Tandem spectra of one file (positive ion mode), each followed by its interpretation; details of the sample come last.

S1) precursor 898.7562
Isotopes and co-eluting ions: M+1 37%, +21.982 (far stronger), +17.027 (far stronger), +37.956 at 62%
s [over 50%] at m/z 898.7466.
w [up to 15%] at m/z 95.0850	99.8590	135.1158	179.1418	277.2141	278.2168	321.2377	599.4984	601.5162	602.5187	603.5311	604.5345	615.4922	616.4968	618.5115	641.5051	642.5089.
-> Tentative composition C55H102NaO7+. The selected precursor is its M+1 isotope peak. Estimated probability 0.90. Elutes at 13.8 min. CE 27.

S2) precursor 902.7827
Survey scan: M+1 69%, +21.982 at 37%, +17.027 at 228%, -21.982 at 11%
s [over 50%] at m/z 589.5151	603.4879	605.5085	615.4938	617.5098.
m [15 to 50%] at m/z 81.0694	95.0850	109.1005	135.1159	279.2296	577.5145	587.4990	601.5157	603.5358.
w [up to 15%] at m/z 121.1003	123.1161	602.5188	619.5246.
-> Tentative composition C56H104NO7+. Elutes at 13.8 min. CE 27.
Peak formulas, by exact mass: 619.5246 = C39H71O5+; 617.5098 = C39H69O5+; 615.4938 = C39H67O5+; 605.5085 = C38H69O5+; 601.5157 = C39H69O4+; 589.5151 = C38H69O4+; 587.4990 = C38H67O4+; 577.5145 = C37H69O4+; 279.2296 = C18H31O2+; 135.1159 = C10H15+; 123.1161 = C9H15+; 121.1003 = C9H13+; 109.1005 = C8H13+; 95.0850 = C7H11+; 81.0694 = C6H9+

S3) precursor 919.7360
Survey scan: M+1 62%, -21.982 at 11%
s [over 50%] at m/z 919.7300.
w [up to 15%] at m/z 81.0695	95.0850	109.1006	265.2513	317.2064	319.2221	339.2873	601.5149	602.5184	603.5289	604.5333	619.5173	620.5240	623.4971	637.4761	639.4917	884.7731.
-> Tentative composition C57H100NaO7+. Elutes at 13.8 min. CE 27.
Peak formulas, by exact mass: 919.7300 = precursor; 639.4917 = C39H68NaO5+; 637.4761 = C39H66NaO5+; 339.2873 = C21H39O3+; 319.2221 = C18H32NaO3+; 317.2064 = C18H30NaO3+; 265.2513 = C18H33O+; 109.1006 = C8H13+; 95.0850 = C7H11+; 81.0695 = C6H9+

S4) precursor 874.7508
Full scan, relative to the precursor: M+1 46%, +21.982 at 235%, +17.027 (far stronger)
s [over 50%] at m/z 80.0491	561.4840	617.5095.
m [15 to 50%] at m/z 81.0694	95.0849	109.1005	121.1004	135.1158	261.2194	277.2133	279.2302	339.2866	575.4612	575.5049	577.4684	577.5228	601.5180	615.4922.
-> Tentative composition C54H100NO7+. Likely class: Glycerolipids. Estimated probability 0.80. Elutes at 13.8 min. CE 27.
Peak formulas, by exact mass: 617.5095 = C39H69O5+; 615.4922 = C39H67O5+; 601.5180 = C39H69O4+; 577.4684 = C35H63NO5+•; 575.4612 = C36H63O5+; 561.4840 = C36H65O4+; 339.2866 = C21H39O3+; 279.2302 = C18H31O2+; 261.2194 = C18H29O+; 135.1158 = C10H15+; 121.1004 = C9H13+; 109.1005 = C8H13+; 95.0849 = C7H11+; 81.0694 = C6H9+

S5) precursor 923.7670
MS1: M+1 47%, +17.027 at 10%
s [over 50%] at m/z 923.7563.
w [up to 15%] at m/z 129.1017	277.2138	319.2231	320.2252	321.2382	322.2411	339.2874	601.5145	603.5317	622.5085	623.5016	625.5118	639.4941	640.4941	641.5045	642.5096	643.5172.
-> By mass alone: 129.1017 C6H13N2O+. Elutes at 13.8 min. CE 27.

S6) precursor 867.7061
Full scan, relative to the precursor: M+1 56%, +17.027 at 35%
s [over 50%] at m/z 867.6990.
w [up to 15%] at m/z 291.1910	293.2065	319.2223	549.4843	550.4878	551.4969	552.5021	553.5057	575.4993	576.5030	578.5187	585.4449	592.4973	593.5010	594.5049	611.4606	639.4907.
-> Tentative composition C53H96NaO7+. Elutes at 13.8 min. CE 27.
Peak formulas, by exact mass: 867.6990 = precursor; 639.4907 = C39H68NaO5+; 611.4606 = C37H64NaO5+; 585.4449 = C35H62NaO5+; 551.4969 = C33H68NaO4+; 319.2223 = C18H32NaO3+; 293.2065 = C16H30NaO3+; 291.1910 = C16H28NaO3+

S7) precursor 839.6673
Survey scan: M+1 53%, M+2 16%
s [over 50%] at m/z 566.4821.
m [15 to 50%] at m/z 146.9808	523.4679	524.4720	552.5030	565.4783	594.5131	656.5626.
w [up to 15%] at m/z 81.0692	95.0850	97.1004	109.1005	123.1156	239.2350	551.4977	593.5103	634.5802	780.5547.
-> By mass alone: 123.1156 C9H15+, 109.1005 C8H13+, 97.1004 C7H13+, 95.0850 C7H11+, 81.0692 C6H9+. Elutes at 13.9 min. CE 27.

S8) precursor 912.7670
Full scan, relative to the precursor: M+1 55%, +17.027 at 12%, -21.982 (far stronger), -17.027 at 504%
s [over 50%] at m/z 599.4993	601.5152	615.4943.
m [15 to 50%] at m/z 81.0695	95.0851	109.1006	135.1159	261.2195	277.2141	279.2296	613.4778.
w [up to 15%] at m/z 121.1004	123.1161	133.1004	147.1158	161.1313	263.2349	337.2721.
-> Tentative composition C57H102NO7+. Elutes at 13.9 min. CE 27.
Peak formulas, by exact mass: 615.4943 = C39H67O5+; 613.4778 = C39H65O5+; 601.5152 = C39H69O4+; 599.4993 = C39H67O4+; 337.2721 = C21H37O3+; 279.2296 = C18H31O2+; 277.2141 = C18H29O2+; 263.2349 = C18H31O+; 261.2195 = C18H29O+; 161.1313 = C12H17+; 147.1158 = C11H15+; 135.1159 = C10H15+; 133.1004 = C10H13+; 123.1161 = C9H15+; 121.1004 = C9H13+; 109.1006 = C8H13+; 95.0851 = C7H11+; 81.0695 = C6H9+

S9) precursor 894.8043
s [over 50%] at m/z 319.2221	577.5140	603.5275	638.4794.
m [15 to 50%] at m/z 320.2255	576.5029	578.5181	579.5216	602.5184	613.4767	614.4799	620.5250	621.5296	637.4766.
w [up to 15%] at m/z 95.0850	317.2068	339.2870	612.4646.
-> Tentative composition C55H106NO7+. The selected precursor is its M+2 isotope peak. The spectrum may be mixed. Elutes at 13.9 min. CE 27.

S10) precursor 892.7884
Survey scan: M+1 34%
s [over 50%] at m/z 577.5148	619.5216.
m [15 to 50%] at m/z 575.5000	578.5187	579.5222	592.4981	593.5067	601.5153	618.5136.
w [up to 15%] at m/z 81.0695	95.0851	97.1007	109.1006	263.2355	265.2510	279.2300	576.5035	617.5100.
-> Ion formula C55H104NO7+; adduct and structure open. The selected precursor is its M+2 isotope peak. Elutes at 13.9 min. CE 27.

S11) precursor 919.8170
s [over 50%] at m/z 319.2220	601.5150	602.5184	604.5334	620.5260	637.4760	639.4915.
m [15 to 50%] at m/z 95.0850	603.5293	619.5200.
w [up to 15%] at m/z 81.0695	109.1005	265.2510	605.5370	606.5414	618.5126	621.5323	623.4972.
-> Tentative composition C57H108NO7+. The selected precursor is its M+1 isotope peak. The spectrum may be mixed. Elutes at 13.9 min. CE 27.

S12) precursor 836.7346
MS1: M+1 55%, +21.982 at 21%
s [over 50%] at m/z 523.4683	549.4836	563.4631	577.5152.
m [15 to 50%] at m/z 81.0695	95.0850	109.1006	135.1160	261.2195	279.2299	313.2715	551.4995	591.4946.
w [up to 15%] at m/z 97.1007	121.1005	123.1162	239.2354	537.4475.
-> Tentative composition C51H98NO7+. Elutes at 13.9 min. CE 27.
Peak formulas, by exact mass: 591.4946 = C37H67O5+; 577.5152 = C37H69O4+; 563.4631 = C35H63O5+; 551.4995 = C35H67O4+; 549.4836 = C35H65O4+; 537.4475 = C33H61O5+; 523.4683 = C33H63O4+; 313.2715 = C19H37O3+; 279.2299 = C18H31O2+; 261.2195 = C18H29O+; 239.2354 = C16H31O+; 135.1160 = C10H15+; 123.1162 = C9H15+; 121.1005 = C9H13+; 109.1006 = C8H13+; 97.1007 = C7H13+; 95.0850 = C7H11+; 81.0695 = C6H9+

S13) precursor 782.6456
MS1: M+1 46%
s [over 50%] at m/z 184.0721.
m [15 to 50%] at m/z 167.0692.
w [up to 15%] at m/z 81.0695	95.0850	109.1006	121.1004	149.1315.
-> Tentative composition C46H89NO6P+. This ion alone may not settle the call. Estimated probability 0.74. Elutes at 13.9 min. CE 27.
Peak formulas, by exact mass: 184.0721 = C5H15NO4P+; 167.0692 = C9H11O3+; 149.1315 = C11H17+; 121.1004 = C9H13+; 109.1006 = C8H13+; 95.0850 = C7H11+; 81.0695 = C6H9+

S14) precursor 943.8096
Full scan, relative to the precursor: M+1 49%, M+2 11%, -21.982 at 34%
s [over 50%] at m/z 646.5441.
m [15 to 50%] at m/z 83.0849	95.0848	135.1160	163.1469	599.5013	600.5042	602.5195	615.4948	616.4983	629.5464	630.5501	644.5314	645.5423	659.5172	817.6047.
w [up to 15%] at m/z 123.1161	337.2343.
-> Tentative composition C58H107N2O7+. This ion alone may not settle the call. Estimated probability 0.75. Elutes at 13.9 min. CE 27.
Peak formulas, by exact mass: 645.5423 = C41H73O5+; 629.5464 = C41H73O4+; 615.4948 = C39H67O5+; 599.5013 = C39H67O4+; 337.2343 = C20H33O4+; 163.1469 = C12H19+; 135.1160 = C10H15+; 123.1161 = C9H15+; 95.0848 = C7H11+; 83.0849 = C6H11+

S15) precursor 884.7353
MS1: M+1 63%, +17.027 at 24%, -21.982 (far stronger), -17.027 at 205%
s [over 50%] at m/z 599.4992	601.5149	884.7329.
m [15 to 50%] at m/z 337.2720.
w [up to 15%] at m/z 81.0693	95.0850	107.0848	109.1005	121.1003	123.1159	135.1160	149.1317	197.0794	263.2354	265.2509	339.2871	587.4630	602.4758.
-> By mass alone: 135.1160 C10H15+, 123.1159 C9H15+, 121.1003 C9H13+, 109.1005 C8H13+, 95.0850 C7H11+, 81.0693 C6H9+. Elutes at 13.9 min. CE 27.

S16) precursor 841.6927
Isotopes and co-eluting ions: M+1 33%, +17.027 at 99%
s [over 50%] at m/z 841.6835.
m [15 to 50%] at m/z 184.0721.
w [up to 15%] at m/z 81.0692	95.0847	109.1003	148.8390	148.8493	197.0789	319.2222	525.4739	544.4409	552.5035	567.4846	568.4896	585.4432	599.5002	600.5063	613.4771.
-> By mass alone: 109.1003 C8H13+, 95.0847 C7H11+, 81.0692 C6H9+. Elutes at 13.9 min. CE 27.

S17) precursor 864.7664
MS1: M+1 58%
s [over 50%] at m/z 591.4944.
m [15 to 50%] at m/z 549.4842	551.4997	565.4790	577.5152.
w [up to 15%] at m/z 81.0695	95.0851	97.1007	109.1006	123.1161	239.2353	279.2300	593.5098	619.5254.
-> Tentative composition C53H102NO7+. Elutes at 13.9 min. CE 27.
Peak formulas, by exact mass: 619.5254 = C39H71O5+; 593.5098 = C37H69O5+; 591.4944 = C37H67O5+; 577.5152 = C37H69O4+; 565.4790 = C35H65O5+; 551.4997 = C35H67O4+; 549.4842 = C35H65O4+; 279.2300 = C18H31O2+; 239.2353 = C16H31O+; 123.1161 = C9H15+; 109.1006 = C8H13+; 97.1007 = C7H13+; 95.0851 = C7H11+; 81.0695 = C6H9+

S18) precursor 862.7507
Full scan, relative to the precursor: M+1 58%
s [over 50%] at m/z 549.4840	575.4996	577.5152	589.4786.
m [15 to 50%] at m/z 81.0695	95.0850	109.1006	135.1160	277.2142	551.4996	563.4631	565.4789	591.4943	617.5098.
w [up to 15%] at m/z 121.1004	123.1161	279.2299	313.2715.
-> Tentative composition C53H100NO7+. Elutes at 13.9 min. CE 27.
Peak formulas, by exact mass: 617.5098 = C39H69O5+; 591.4943 = C37H67O5+; 589.4786 = C37H65O5+; 577.5152 = C37H69O4+; 575.4996 = C37H67O4+; 565.4789 = C35H65O5+; 563.4631 = C35H63O5+; 551.4996 = C35H67O4+; 549.4840 = C35H65O4+; 313.2715 = C19H37O3+; 279.2299 = C18H31O2+; 277.2142 = C18H29O2+; 135.1160 = C10H15+; 123.1161 = C9H15+; 121.1004 = C9H13+; 109.1006 = C8H13+; 95.0850 = C7H11+; 81.0695 = C6H9+

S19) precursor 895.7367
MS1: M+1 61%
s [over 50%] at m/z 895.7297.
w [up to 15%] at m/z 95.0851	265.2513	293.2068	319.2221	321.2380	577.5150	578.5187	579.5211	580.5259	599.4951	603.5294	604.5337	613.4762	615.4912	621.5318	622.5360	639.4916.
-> Tentative composition C55H100NaO7+. Elutes at 13.9 min. CE 27.
Peak formulas, by exact mass: 895.7297 = precursor; 639.4916 = C39H68NaO5+; 615.4912 = C37H68NaO5+; 613.4762 = C37H66NaO5+; 599.4951 = C37H68NaO4+; 321.2380 = C18H34NaO3+; 319.2221 = C18H32NaO3+; 293.2068 = C16H30NaO3+; 265.2513 = C18H33O+; 95.0851 = C7H11+

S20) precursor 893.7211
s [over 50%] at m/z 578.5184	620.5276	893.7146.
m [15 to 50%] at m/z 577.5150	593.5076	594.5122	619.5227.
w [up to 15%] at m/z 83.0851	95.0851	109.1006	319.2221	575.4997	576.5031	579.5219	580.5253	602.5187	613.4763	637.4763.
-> Ion formula C55H98NaO7+; adduct and structure open. The spectrum may be mixed. Elutes at 13.9 min. CE 27.

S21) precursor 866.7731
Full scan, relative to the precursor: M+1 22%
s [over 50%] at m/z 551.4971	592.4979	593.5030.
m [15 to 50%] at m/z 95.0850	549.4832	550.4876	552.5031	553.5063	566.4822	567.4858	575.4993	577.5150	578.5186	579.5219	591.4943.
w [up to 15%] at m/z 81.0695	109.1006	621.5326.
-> Ion formula C53H102NO7+; adduct and structure open. The selected precursor is its M+2 isotope peak. Elutes at 13.9 min. CE 27.

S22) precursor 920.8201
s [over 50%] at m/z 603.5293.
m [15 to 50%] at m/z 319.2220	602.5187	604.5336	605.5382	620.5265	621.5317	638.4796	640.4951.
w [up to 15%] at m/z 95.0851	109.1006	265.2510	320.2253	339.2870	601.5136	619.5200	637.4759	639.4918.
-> Tentative composition C57H108NO7+. The selected precursor is its M+2 isotope peak. The spectrum may be mixed. Elutes at 13.9 min. CE 27.

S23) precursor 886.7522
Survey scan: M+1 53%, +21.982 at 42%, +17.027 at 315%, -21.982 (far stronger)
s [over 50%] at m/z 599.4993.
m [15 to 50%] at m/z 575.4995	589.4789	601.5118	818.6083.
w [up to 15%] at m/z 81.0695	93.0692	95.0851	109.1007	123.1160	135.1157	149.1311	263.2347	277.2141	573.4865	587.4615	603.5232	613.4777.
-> Tentative composition C53H101NNaO7+. This ion alone may not settle the call. Estimated probability 0.89. Elutes at 13.9 min. CE 27.
Peak formulas, by exact mass: 613.4777 = C37H66NaO5+; 601.5118 = C37H70NaO4+; 599.4993 = C37H68NaO4+; 587.4615 = C35H64NaO5+; 573.4865 = C37H65O4+; 277.2141 = C18H29O2+; 263.2347 = C18H31O+; 149.1311 = C11H17+; 135.1157 = C10H15+; 123.1160 = C9H15+; 109.1007 = C8H13+; 95.0851 = C7H11+; 93.0692 = C7H9+; 81.0695 = C6H9+

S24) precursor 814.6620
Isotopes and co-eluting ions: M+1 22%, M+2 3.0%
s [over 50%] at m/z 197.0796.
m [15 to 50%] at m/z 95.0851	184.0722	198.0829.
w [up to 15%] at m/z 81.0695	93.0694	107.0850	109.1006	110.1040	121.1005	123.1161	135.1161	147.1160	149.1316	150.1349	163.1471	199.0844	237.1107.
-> By mass alone: 163.1471 C12H19+, 149.1316 C11H17+, 135.1161 C10H15+, 123.1161 C9H15+, 121.1005 C9H13+, 109.1006 C8H13+, 107.0850 C8H11+, 95.0851 C7H11+, 93.0694 C7H9+, 81.0695 C6H9+. Elutes at 13.9 min. CE 27.

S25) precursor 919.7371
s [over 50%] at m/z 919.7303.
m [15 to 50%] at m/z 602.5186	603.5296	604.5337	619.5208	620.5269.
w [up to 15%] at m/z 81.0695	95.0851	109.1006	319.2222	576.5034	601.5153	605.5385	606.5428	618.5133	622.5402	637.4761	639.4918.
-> Tentative composition C57H100NaO7+. Estimated probability 0.80. The spectrum may be mixed. Elutes at 13.9 min. CE 27.
Peak formulas, by exact mass: 919.7303 = precursor; 639.4918 = C39H68NaO5+; 637.4761 = C39H66NaO5+; 319.2222 = C18H32NaO3+; 109.1006 = C8H13+; 95.0851 = C7H11+; 81.0695 = C6H9+

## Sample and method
Organism or sample type: Helicoverpa armigera
Instrument: Thermo Fusion Tribrid Orbitrap
Study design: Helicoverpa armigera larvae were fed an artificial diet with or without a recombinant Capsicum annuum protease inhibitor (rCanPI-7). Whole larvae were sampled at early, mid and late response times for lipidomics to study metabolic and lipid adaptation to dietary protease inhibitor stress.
Time: late response (48 h)
Medium: artificial diet
Material: whole larvae
Method: positive mode
Treatment: artificial diet (control)
Dataset: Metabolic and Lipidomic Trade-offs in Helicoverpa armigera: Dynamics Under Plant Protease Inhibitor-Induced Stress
